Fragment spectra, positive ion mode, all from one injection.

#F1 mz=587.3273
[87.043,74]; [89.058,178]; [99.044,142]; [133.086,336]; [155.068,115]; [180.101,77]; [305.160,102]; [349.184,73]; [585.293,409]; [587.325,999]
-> Composition C26H51O14+; not identified further. This ion alone may not settle the call. It comes off at 3.1 min.

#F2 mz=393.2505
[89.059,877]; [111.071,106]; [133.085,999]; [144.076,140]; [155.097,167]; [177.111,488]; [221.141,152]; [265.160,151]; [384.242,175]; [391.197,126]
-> By mass alone: 144.076 C5H10N3O2+. It comes off at 3.4 min.

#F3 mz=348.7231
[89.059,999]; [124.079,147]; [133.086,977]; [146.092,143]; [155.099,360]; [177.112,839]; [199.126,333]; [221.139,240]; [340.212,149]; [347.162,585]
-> By mass alone: 146.092 C5H12N3O2+, 133.086 C6H13O3+, 89.059 C4H9O2+. Often a marker: 133.086 (polyethylene glycol unit), 89.059 (polyethylene glycol unit); isomers are possible. It comes off at 3.3 min.

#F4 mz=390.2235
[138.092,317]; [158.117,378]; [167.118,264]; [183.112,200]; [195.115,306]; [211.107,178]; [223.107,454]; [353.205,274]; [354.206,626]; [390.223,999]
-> By mass alone: 158.117 C8H16NO2+. It comes off at 3.1 min.

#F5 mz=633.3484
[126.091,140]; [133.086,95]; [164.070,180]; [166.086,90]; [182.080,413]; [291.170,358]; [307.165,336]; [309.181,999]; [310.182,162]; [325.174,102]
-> By mass alone: 133.086 C6H13O3+, 126.091 C7H12NO+. It comes off at 3.2 min.

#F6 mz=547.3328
[87.043,42] C4H7O2+; [89.059,416] C4H9O2+ (*CCOCCO); [133.085,743] C6H13O3+ (*CCOCCOCCO); [177.111,386] C8H17O4+ (*CCOCCOCCOCCO); [178.116,66]; [221.137,118] C10H21O5+ (*CCOCCOCCOCCOCCO); [265.165,76] C12H25O6+ (*CCOCCOCCOCCOCCOCCO); [309.193,56]; [353.216,69] C16H33O8+ (*CCOCCOCCOCCOCCOCCOCCOCCO); [547.332,999] C24H51O13+ (precursor)
-> Likely dodecaethylene glycol, OCCOCCOCCOCCOCCOCCOCCOCCOCCOCCOCCOCCO (C24H50O13, [M+H]+). Class: Organooxygen compounds. (p = 0.71). It comes off at 3.1 min.
Candidates for C24H50O13 [M+H]+, with the chance of each: dodecaethylene glycol, OCCOCCOCCOCCOCCOCCOCCOCCOCCOCCOCCOCCO (71%); something else (29%)

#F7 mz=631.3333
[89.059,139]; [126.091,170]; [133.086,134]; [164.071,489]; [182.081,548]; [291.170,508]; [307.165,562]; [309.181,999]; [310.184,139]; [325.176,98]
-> Ranked ion formulas (unconfirmed): C32H47N4O9+ (93% of fragment height). By mass alone: 89.059 C4H9O2+. It comes off at 3.2 min.

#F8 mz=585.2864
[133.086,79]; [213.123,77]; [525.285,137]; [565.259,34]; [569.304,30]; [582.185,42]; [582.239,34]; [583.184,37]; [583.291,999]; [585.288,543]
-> Ion formula probably C24H50KO13+. A better scan would help confirm this. Some main peaks are unassigned, so the spectrum may be mixed. It comes off at 3.1 min.

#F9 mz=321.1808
[83.083,71]; [126.091,138] C7H12NO+; [150.091,82] C9H12NO+; [164.069,105] C9H10NO2+; [178.085,209] C10H12NO2+; [196.096,700] C10H14NO3+; [197.100,169]; [256.129,50]; [319.167,124]; [321.181,999] C17H25N2O4+ (precursor)
-> Ion C17H25N2O4+, likely [M+H]+ of C17H24N2O4; structure open. (p = 0.80). It comes off at 3.3 min.

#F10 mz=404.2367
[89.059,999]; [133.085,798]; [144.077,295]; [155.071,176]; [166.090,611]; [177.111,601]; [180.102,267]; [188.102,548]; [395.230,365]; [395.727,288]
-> By mass alone: 133.085 C6H13O3+, 89.059 C4H9O2+. Often a marker: 133.085 (polyethylene glycol unit), 89.059 (polyethylene glycol unit); isomers are possible. It comes off at 3.4 min.

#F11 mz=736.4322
[87.044,87] C4H7O2+; [89.059,220] C4H9O2+; [125.058,55] C7H9O2+; [133.085,328] C6H13O3+; [137.058,52]; [155.069,101] C8H11O3+; [719.408,300]; [720.413,128]; [733.377,54]; [736.434,999] C32H66NO17+ (precursor)
-> Ion formula probably C32H66NO17+. (p = 0.56). It comes off at 3.3 min.

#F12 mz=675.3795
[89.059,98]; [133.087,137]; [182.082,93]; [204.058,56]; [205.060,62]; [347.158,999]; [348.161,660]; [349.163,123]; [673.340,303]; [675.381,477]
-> Composition C30H59O16+; not identified further. This ion alone may not settle the call. It comes off at 3.2 min.

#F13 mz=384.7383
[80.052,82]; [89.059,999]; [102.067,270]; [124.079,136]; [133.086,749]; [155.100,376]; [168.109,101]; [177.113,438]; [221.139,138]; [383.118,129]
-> By mass alone: 133.086 C6H13O3+, 89.059 C4H9O2+. Often a marker: 133.086 (polyethylene glycol unit), 89.059 (polyethylene glycol unit); isomers are possible. It comes off at 3.4 min.

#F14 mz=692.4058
[87.043,93] C4H7O2+; [89.059,115] C4H9O2+; [133.085,183] C6H13O3+; [155.071,74]; [177.112,83] C8H17O4+; [305.191,58]; [309.180,78]; [675.380,410] C30H59O16+ (NH3 lost); [676.379,117]; [692.406,999] C30H62NO16+ (precursor)
-> Ion C30H62NO16+, likely [M+NH4]+ of C30H58O16; structure open. (p = 0.87). It comes off at 3.2 min.
Candidates for C30H58O16 [M+NH4]+, with the chance of each: OCCOCCOCCOCCOCCOCCOC1COC2C(OCCOCCOCCOCCOCCOCCO)COC12 (in silico) (8%); O=C(O)CCCCC(=O)OCCOCCOCCOCCOCCOCCOCCOCCOCCOCCOCCOCCO (4%); O=C(CCCCC(=O)OCCOCCOCCOCCOCCOCCO)OCCOCCOCCOCCOCCOCCO (in silico) (3%); something else (85%)

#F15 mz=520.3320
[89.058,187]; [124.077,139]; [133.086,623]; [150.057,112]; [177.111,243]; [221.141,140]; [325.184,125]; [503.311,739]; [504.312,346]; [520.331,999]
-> Ion formula probably C22H50NO12+. It comes off at 3.1 min.

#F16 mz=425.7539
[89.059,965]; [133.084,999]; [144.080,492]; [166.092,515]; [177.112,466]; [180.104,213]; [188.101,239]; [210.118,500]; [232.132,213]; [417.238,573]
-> By mass alone: 144.080 C10H10N+, 89.059 C4H9O2+. Often a marker: 89.059 (polyethylene glycol unit); isomers are possible. It comes off at 3.4 min.

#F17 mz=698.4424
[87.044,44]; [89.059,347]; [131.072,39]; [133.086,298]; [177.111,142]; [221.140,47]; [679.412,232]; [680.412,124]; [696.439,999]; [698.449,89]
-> By mass alone: 133.086 C6H13O3+, 89.059 C4H9O2+. Often a marker: 133.086 (polyethylene glycol unit), 89.059 (polyethylene glycol unit); isomers are possible. It comes off at 3.3 min.

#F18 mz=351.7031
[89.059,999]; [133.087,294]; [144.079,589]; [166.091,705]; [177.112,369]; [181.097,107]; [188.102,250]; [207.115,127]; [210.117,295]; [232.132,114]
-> By mass alone: 89.059 C4H9O2+. Often a marker: 89.059 (polyethylene glycol unit); isomers are possible. It comes off at 3.3 min.

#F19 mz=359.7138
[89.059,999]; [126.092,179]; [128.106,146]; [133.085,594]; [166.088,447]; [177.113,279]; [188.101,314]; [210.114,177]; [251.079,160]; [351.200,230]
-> By mass alone: 126.092 C7H12NO+, 89.059 C4H9O2+. Often a marker: 89.059 (polyethylene glycol unit); isomers are possible. It comes off at 3.3 min.

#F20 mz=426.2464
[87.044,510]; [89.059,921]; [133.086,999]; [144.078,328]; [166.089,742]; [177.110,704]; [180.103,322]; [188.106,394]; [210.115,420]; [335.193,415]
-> By mass alone: 133.086 C6H13O3+, 89.059 C4H9O2+, 87.044 C4H7O2+. Often a marker: 133.086 (polyethylene glycol unit), 89.059 (polyethylene glycol unit); isomers are possible. It comes off at 3.4 min.

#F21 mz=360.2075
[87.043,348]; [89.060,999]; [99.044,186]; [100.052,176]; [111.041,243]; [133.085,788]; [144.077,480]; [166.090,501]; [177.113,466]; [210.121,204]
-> By mass alone: 99.044 C5H7O2+, 87.043 C4H7O2+. It comes off at 3.3 min.

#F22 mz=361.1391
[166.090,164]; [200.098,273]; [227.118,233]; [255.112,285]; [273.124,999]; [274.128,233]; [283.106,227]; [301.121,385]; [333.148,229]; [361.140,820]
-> Ion formula probably C18H21N2O6+. It comes off at 3.4 min.

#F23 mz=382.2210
[87.044,310] C4H7O2+; [89.059,999] C4H9O2+; [99.045,134]; [122.065,114]; [124.079,113]; [133.086,532] C6H13O3+; [144.076,163]; [177.111,260] C8H17O4+; [197.110,128]; [263.148,136] C12H23O6+
-> Ion formula probably C20H32NO6+. A better scan would help confirm this. (p = 0.78). It comes off at 3.3 min.

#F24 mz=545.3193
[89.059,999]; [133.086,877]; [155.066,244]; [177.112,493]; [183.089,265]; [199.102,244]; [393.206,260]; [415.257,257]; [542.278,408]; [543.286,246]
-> By mass alone: 133.086 C6H13O3+, 89.059 C4H9O2+. Often a marker: 133.086 (polyethylene glycol unit), 89.059 (polyethylene glycol unit); isomers are possible. It comes off at 3.5 min.

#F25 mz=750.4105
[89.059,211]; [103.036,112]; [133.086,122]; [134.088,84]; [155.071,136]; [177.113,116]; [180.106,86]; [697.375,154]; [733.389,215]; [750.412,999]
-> By mass alone: 133.086 C6H13O3+, 89.059 C4H9O2+. Often a marker: 133.086 (polyethylene glycol unit), 89.059 (polyethylene glycol unit); isomers are possible. It comes off at 3.3 min.

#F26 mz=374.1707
[142.063,20]; [169.077,26]; [170.060,999] C11H8NO+; [171.063,104]; [215.081,76] C12H11N2O2+; [216.084,13]; [245.070,11]; [301.154,154] C17H21N2O3+ (C2H3NO2 lost); [302.160,31]; [374.170,97] C19H24N3O5+ (precursor)
-> Ion C19H24N3O5+, likely [M+H]+ of C19H23N3O5; structure open. (p = 0.72). It comes off at 3.4 min.

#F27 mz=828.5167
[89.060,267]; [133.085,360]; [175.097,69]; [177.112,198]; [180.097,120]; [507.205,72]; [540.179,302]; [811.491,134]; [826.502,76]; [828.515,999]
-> Likely OCCOCCOCCOCCOCCOCCOCCOCCOCCOCCOCCOCCOCCOCCOCCOCCOCCOCCO (C36H74O19, [M+NH4]+). It comes off at 3.4 min.

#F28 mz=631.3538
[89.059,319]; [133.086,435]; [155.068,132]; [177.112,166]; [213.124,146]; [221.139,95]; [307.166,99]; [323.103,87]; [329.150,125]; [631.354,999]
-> Ion formula probably C28H55O15+. A better scan would help confirm this. It comes off at 3.1 min.

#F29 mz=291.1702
[83.085,314] C6H11+; [86.094,238]; [126.090,655] C7H12NO+; [138.092,167]; [166.085,186] C9H12NO2+; [211.133,82] C12H19O3+ (C4H4N2 lost); [249.161,93]; [272.139,113]; [289.191,134]; [291.171,999] C16H23N2O3+ (precursor)
-> Ion C16H23N2O3+, likely [M+H]+ of C16H22N2O3; structure open. (p = 0.86). It comes off at 3.4 min.

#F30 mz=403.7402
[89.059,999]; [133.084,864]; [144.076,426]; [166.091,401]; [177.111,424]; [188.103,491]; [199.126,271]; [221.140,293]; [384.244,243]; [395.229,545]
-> By mass alone: 144.076 C5H10N3O2+, 89.059 C4H9O2+. Often a marker: 89.059 (polyethylene glycol unit); isomers are possible. It comes off at 3.4 min.

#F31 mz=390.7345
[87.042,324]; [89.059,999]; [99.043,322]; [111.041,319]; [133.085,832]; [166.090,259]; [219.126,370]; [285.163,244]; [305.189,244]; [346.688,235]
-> By mass alone: 89.059 C4H9O2+. Often a marker: 89.059 (polyethylene glycol unit); isomers are possible. It comes off at 3.3 min.

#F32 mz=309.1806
[83.085,131] C6H11+; [126.091,543] C7H12NO+; [127.094,43]; [138.092,40] C8H12NO+; [166.085,220] C9H12NO2+; [167.088,24]; [184.096,58] C9H14NO3+; [291.170,999] C16H23N2O3+ (H2O lost); [292.173,197]; [309.181,384] C16H25N2O4+ (precursor)
-> Ion formula probably C16H25N2O4+. A better scan would help confirm this. (p = 0.86). It comes off at 3.4 min.

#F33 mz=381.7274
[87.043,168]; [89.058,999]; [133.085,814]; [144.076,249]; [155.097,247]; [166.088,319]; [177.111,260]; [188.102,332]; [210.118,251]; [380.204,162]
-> By mass alone: 144.076 C5H10N3O2+, 87.043 C4H7O2+. It comes off at 3.3 min.

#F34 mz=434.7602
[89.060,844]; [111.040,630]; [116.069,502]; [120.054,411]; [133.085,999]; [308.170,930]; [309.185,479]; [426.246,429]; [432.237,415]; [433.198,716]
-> By mass alone: 89.060 C4H9O2+. Often a marker: 89.060 (polyethylene glycol unit); isomers are possible. It comes off at 3.4 min.

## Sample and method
Sample origin: Homo sapiens
Mass spectrometer: maXis impact HD
Preparation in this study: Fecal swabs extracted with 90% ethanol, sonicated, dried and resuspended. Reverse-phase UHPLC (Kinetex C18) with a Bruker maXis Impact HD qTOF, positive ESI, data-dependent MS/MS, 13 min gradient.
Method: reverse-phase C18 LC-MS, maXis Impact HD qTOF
Extract: 90% ethanol-water
Material: stool (fecal swab)
Project: American Gut Phase 1 - Metabolomics
Accession: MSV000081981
